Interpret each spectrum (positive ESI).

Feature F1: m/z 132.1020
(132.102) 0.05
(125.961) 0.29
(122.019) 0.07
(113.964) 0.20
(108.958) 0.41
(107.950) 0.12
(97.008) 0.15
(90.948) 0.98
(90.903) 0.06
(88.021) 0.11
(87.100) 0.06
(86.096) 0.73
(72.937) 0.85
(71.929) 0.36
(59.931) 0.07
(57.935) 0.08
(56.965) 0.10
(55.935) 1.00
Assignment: Ion formula C6H14NO2+; adduct and structure open. Much of the strong signal is not assigned to this ion. Eluted at 2.6 min.

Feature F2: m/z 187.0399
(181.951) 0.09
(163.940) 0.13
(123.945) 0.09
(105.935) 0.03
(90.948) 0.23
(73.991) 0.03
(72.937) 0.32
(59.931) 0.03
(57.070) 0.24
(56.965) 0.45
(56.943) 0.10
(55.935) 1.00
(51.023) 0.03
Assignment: Reads as inorganic or metal-containing ion. Eluted at 2.6 min.

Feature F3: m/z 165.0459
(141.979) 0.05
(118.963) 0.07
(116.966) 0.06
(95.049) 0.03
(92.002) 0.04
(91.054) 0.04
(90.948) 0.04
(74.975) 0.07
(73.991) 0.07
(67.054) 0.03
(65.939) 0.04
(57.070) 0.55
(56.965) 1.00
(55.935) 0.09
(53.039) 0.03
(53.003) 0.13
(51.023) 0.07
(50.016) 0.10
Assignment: Low-mass fragments fit 51.023 C4H3+. Eluted at 2.7 min.

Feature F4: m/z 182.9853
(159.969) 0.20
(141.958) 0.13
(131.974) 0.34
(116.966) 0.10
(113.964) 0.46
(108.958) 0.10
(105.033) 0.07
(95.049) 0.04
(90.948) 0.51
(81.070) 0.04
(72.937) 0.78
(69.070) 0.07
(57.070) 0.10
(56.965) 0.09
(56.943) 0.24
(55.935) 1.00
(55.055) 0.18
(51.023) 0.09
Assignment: Reads as inorganic or metal-containing ion. Eluted at 2.7 min.

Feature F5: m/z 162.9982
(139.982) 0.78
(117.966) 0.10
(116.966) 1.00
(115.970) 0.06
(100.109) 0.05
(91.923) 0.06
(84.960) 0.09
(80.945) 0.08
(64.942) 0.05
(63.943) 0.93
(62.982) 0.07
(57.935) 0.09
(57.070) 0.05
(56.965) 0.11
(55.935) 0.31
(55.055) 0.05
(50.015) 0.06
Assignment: Reads as inorganic or metal-containing ion. Eluted at 2.7 min.

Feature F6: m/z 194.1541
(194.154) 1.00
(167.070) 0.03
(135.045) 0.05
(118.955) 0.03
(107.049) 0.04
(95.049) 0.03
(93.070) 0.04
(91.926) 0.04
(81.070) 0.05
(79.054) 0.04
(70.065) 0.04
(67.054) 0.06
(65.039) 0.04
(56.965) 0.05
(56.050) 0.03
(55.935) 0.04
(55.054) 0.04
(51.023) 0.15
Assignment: Ion formula probably C12H20NO+. Eluted at 2.6 min.
Annotated peaks: 51.023 = C4H3+ | 55.054 = C4H7+ | 56.050 = C3H6N+ | 65.039 = C5H5+ | 67.054 = C5H7+ | 70.065 = C4H8N+ | 79.054 = C6H7+ | 81.070 = C6H9+ | 93.070 = C7H9+ | 95.049 = C6H7O+ (loss of C6H13N) | 107.049 = C7H7O+ (loss of C5H13N) | 194.154 = precursor
Chance of each structure for C12H19NO [M+H]+: 1-aminododeca-2,6,8,10-tetraen-5-ol, CC=CC=CC=CC(O)CC=CCN, p=0.28 | CC12C=CC(NC=O)CC1CCCC2 (in silico), p=0.04 | something else, p=0.68

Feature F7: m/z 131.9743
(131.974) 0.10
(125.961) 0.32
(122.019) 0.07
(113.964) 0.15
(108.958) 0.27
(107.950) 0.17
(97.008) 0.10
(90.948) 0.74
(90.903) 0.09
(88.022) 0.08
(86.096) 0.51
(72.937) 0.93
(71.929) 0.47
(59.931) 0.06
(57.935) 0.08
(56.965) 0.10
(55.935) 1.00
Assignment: Reads as inorganic or metal-containing ion. Eluted at 2.7 min.

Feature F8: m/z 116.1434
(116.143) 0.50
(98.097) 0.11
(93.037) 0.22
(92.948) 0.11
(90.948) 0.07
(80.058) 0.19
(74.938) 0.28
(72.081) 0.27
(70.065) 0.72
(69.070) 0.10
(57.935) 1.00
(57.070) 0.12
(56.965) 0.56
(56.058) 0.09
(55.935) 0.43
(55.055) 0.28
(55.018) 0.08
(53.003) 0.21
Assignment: Neutral losses: C3H9N to 57.070. Low-mass fragments fit 72.081 C4H10N+, 57.070 C4H9+. Eluted at 2.7 min.

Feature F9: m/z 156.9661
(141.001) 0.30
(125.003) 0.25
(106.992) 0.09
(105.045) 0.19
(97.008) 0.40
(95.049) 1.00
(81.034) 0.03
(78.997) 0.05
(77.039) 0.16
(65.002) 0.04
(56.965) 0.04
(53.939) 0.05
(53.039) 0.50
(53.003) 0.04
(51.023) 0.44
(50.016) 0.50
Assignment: No annotation. Eluted at 2.7 min.

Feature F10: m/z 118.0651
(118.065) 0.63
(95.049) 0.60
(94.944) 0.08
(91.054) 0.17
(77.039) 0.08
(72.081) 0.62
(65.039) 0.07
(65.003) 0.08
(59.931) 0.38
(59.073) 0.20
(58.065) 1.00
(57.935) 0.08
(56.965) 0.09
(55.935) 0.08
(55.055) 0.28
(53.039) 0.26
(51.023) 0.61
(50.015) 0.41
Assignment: Ion formula C8H8N+; adduct and structure open. Eluted at 2.6 min.

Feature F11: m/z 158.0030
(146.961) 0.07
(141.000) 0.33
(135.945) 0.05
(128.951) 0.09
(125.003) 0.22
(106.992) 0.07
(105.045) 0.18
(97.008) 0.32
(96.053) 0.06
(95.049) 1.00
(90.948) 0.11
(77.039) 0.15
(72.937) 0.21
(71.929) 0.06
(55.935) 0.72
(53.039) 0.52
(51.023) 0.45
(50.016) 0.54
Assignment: Unknown. Eluted at 2.6 min.

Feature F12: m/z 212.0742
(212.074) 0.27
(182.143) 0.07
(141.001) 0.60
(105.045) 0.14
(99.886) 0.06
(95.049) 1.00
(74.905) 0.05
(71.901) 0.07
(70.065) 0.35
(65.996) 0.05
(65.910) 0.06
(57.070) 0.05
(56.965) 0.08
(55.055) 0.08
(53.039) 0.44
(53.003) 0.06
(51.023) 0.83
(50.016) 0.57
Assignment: Ion formula probably C10H14NO2S+. Eluted at 2.7 min.
Annotated peaks: 50.016 = C4H2+• | 51.023 = C4H3+ | 53.003 = C3HO+ | 53.039 = C4H5+ | 55.055 = C4H7+ | 57.070 = C4H9+ | 70.065 = C4H8N+ | 95.049 = C6H7O+ | 141.001 = C6H5O2S+ (loss of C4H9N) | 212.074 = precursor
Chance of each structure for C10H13NO2S [M+H]+: 1-(benzenesulfonyl)pyrrolidine, O=S(=O)(c1ccccc1)N1CCCC1, p=0.44 | something else, p=0.56

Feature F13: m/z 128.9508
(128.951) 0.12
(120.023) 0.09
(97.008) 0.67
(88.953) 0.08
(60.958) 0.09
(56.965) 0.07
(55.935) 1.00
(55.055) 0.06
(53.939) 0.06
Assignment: Likely iron adduct ion: FeC2H3NO2+. Eluted at 2.7 min.

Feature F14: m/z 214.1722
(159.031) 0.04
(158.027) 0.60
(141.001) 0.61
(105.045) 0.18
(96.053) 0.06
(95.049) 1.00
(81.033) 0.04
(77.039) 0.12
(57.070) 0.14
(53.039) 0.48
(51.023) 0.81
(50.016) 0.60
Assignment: Unassigned. Eluted at 2.6 min.

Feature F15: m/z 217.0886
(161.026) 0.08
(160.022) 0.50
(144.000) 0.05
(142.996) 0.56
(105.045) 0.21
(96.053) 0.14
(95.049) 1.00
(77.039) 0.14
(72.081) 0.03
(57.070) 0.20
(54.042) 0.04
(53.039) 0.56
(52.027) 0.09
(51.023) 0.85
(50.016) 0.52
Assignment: Low-mass fragments fit 95.049 C6H7O+, 57.070 C4H9+, 53.039 C4H5+, 51.023 C4H3+. Eluted at 2.6 min.

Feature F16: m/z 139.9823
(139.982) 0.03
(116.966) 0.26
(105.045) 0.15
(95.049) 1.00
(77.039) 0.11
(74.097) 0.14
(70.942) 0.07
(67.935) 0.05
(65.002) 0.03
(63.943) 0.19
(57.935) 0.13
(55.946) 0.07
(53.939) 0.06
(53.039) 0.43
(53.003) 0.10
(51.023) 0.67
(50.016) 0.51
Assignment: Not annotated. Eluted at 2.7 min.

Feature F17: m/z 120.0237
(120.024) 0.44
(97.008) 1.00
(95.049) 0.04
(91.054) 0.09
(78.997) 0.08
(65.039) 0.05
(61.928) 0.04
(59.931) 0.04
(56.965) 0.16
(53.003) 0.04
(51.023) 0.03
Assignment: Unknown. Eluted at 2.6 min.

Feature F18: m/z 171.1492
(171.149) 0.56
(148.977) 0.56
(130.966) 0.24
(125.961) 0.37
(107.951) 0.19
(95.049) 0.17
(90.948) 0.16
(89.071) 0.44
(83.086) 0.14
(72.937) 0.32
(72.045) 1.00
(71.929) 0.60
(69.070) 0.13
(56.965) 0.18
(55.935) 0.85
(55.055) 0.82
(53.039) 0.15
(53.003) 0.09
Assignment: C9H19N2O+; most likely C9H18N2O as [M+H]+. No structure assigned. Much of the strong signal is not assigned to this ion. Eluted at 2.7 min.

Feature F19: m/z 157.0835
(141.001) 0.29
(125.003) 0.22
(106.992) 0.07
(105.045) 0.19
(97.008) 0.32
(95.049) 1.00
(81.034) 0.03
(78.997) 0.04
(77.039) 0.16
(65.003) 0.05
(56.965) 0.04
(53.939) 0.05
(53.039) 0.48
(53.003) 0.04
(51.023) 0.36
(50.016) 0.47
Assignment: Ion formula probably C6H14NaO3+. This spectrum alone may not be enough to confirm it. Eluted at 2.7 min.

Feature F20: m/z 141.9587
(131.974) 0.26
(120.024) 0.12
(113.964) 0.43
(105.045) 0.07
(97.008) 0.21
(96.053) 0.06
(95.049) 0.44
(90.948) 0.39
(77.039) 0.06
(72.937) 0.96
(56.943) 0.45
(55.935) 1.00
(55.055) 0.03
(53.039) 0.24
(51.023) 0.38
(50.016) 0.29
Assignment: Likely iron adduct ion: FeC3H4NO2+. Eluted at 2.7 min.

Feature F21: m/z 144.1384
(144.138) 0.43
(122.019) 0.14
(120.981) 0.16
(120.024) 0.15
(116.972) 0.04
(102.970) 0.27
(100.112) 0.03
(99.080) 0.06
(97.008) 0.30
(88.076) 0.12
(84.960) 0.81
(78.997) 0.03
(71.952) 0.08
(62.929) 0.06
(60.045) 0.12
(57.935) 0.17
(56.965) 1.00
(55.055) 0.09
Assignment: Ion formula probably C8H18NO+. This spectrum alone may not be enough to confirm it. Much of the strong signal is not assigned to this ion. Eluted at 2.6 min.

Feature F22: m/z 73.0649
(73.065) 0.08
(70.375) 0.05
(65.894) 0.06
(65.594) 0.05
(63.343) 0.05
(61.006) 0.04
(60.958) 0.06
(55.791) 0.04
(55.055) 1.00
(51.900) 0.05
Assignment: C4H9O+; most likely C4H8O as [M+H]+. No structure assigned. Class: Organooxygen compounds. Eluted at 2.7 min.
Annotated peaks: 55.055 = C4H7+ (loss of H2O) | 73.065 = precursor
Chance of each structure for C4H8O [M+H]+: 2-methylpropanal, CC(C)C=O, p=0.13 | 3-Buten-1-ol, C=CCCO, p=0.13 | Cyclobutanol, OC1CCC1, p=0.11 | Butanone, CCC(C)=O, p=0.11 | something else, p=0.52

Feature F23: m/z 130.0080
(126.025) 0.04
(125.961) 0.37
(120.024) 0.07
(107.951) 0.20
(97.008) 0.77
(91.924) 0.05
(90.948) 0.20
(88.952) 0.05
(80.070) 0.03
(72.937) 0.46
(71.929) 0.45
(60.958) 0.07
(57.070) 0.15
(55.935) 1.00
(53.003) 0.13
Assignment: Reads as inorganic or metal-containing ion. Eluted at 2.7 min.

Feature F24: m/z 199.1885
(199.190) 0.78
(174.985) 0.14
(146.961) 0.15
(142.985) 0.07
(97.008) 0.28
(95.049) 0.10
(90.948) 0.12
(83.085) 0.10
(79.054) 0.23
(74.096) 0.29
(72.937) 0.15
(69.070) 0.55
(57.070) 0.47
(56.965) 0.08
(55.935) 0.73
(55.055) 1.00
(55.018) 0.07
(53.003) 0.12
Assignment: Low-mass fragments fit 74.096 C4H12N+. Eluted at 2.6 min.

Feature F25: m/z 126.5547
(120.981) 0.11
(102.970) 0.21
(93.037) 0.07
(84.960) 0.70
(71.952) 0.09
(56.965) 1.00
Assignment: Reads as inorganic or metal-containing ion. Eluted at 2.7 min.

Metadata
Sample origin: Homo sapiens
MS platform: Q Exactive
Study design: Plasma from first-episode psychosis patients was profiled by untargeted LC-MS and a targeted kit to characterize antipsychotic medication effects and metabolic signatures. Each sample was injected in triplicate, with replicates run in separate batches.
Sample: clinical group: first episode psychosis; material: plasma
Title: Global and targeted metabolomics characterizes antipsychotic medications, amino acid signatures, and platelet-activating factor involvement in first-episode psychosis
